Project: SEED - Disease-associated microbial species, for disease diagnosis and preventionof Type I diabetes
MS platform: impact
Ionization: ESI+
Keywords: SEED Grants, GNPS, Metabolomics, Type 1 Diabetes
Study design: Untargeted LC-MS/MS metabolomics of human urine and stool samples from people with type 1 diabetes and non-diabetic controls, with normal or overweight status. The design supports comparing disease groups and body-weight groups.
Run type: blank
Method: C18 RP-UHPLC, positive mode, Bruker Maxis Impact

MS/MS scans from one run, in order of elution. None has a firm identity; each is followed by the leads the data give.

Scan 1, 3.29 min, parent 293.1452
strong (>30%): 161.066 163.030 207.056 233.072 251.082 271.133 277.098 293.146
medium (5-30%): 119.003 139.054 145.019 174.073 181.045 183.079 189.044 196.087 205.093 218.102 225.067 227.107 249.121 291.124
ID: Probably not a sample metabolite as such: calcium adduct ion, CaC15H25O3+.

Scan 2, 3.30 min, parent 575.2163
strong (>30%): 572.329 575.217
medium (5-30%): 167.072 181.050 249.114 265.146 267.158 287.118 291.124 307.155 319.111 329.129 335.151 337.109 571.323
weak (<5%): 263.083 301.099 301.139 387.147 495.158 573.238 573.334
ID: Composition C27H36NaO12+; not identified further. A better scan would help confirm this.
Peak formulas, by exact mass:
575.217: precursor
301.139: C16H22NaO4+
265.146: C15H21O4+
249.114: C14H17O4+
181.050: C9H9O4+
167.072: C9H11O3+

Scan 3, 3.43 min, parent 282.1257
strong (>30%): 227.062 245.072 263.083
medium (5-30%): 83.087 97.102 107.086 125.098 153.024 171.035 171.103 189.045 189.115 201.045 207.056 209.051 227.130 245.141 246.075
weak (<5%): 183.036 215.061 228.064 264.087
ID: Small ions: 97.102 C7H13+, 83.087 C6H11+.

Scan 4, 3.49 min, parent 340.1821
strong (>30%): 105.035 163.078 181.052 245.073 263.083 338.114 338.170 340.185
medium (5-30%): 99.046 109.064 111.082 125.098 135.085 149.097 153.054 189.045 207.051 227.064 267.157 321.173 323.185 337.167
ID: Small ions: 125.098 C8H13O+, 111.082 C7H11O+.

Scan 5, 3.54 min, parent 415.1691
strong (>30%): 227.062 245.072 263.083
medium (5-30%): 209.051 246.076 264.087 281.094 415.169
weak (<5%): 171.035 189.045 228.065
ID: Tentative formulas, best first: C22H27N2O4S+, score 0.50.

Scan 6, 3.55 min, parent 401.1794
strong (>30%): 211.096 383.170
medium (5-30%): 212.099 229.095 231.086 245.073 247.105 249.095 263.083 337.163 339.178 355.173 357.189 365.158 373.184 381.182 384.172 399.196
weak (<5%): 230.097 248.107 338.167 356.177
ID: Ion formula probably C17H30NaO9+. A better scan would help confirm this.
Peak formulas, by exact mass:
383.170: C17H28NaO8+ (loss of H2O)
373.184: C16H30NaO8+ (loss of CO)
357.189: C16H30NaO7+ (loss of CO2)
355.173: C16H28NaO7+ (loss of CH2O2)
339.178: C16H28NaO6+ (loss of CH2O3)
337.163: C16H26NaO6+ (loss of CH2O2 + H2O)

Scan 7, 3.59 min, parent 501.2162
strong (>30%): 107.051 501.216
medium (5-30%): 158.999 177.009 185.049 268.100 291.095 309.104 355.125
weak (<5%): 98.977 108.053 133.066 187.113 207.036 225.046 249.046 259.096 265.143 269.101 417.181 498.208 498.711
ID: Probably not a sample metabolite as such: calcium adduct ion, CaC18H39NO12+.

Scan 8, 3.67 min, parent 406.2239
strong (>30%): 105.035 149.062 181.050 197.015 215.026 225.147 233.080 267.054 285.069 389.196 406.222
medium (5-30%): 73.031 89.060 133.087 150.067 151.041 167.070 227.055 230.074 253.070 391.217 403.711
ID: Ion formula probably C22H32NO6+. This ion alone may not settle the call.
Peak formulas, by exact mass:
406.222: precursor
389.196: C22H29O6+ (loss of NH3)
253.070: C12H13O6+
233.080: C13H13O4+
227.055: C10H11O6+
225.147: C13H21O3+
181.050: C9H9O4+
167.070: C9H11O3+
105.035: C7H5O+
